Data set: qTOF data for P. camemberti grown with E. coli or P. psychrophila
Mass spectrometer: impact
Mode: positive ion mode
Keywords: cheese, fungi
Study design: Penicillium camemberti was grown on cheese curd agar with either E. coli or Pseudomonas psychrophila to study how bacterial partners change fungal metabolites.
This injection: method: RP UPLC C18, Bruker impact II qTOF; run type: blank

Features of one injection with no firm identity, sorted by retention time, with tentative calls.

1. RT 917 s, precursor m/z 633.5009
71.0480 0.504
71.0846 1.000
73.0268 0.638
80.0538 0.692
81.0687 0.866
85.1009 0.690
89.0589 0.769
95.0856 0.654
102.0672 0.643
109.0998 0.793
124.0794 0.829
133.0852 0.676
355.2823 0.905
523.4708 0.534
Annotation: Tentative composition C34H69N2O8+.

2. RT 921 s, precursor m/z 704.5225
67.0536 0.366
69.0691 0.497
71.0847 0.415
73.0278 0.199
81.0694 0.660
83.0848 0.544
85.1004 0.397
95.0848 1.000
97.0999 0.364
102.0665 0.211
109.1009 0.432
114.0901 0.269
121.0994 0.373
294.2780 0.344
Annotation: Tentative composition C38H75NO8P+. Likely class: Glycerophospholipids. Estimated probability 0.90.
Assigned peaks: 67.0536 C5H7+ | 69.0691 C5H9+ | 71.0847 C5H11+ | 73.0278 C3H5O2+ | 81.0694 C6H9+ | 83.0848 C6H11+ | 85.1004 C6H13+ | 95.0848 C7H11+ | 109.1009 C8H13+

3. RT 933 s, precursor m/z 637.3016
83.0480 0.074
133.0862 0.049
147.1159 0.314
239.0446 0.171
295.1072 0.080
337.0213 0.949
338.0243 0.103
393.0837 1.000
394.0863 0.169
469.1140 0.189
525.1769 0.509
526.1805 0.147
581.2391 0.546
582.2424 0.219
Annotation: Tentative composition C33H51O8P2+.

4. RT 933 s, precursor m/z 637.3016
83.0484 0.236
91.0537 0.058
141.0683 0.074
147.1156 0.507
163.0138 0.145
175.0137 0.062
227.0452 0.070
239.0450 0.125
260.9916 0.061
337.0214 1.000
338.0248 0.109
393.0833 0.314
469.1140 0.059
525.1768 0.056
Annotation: Tentative composition C33H51O8P2+. This scan alone may not settle the call.

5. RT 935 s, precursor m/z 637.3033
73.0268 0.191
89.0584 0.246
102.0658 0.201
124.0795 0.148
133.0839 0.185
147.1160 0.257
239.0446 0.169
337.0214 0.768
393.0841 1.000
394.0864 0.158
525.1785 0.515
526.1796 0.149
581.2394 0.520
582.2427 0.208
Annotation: Likely formula C33H50O8P2 ([M+H]+, ion C33H51O8P2+).

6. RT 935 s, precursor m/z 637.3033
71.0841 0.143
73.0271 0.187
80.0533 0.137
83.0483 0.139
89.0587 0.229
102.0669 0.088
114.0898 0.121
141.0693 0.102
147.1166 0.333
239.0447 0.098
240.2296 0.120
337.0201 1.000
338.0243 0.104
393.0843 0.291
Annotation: Tentative composition C33H51O8P2+. This scan alone may not settle the call.

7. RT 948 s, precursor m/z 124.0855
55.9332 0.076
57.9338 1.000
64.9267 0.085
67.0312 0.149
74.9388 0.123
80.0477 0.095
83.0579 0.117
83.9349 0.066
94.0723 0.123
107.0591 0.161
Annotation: Tentative composition C6H10N3+. This scan alone may not settle the call. Much of the strong signal is not assigned to this ion.

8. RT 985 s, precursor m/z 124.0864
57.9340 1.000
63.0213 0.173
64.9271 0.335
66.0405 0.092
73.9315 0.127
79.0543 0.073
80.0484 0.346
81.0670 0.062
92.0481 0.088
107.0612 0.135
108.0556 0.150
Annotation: Tentative composition C6H10N3+. Much of the strong signal is not assigned to this ion.

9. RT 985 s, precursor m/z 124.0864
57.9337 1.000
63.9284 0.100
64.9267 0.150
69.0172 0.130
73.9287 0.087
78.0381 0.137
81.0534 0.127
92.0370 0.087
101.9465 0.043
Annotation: Tentative composition C6H10N3+. This scan alone may not settle the call. Much of the strong signal is not assigned to this ion.

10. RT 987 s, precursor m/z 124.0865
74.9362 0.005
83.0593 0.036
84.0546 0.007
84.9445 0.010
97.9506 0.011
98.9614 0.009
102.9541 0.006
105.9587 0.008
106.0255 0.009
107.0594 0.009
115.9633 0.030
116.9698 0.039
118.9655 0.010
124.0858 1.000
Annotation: Tentative composition C6H10N3+. This scan alone may not settle the call.

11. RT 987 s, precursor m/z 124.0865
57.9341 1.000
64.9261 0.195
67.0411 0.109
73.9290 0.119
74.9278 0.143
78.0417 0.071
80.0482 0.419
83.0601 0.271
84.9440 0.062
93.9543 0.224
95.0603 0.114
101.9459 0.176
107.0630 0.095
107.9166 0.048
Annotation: Tentative composition C6H10N3+. This scan alone may not settle the call. Much of the strong signal is not assigned to this ion.

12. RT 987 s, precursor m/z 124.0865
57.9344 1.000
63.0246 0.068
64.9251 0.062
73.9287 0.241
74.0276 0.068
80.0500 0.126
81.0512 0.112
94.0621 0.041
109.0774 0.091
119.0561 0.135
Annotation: Tentative composition C6H10N3+. This scan alone may not settle the call. Much of the strong signal is not assigned to this ion.

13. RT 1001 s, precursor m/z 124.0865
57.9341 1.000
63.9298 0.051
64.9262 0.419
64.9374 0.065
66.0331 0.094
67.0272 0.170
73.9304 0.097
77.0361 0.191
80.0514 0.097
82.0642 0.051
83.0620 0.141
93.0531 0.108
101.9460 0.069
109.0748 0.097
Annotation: Tentative composition C6H10N3+. Much of the strong signal is not assigned to this ion.

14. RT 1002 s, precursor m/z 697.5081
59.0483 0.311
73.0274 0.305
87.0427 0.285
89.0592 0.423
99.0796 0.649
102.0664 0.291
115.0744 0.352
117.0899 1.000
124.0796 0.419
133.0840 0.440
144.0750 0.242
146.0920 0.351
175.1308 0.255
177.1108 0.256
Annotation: Tentative composition C36H73O12+. This scan alone may not settle the call.

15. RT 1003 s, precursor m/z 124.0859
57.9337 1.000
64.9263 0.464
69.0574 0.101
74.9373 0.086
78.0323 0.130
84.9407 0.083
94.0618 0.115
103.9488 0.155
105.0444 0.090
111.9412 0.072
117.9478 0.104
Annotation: Tentative composition C6H10N3+. This scan alone may not settle the call. Much of the strong signal is not assigned to this ion.
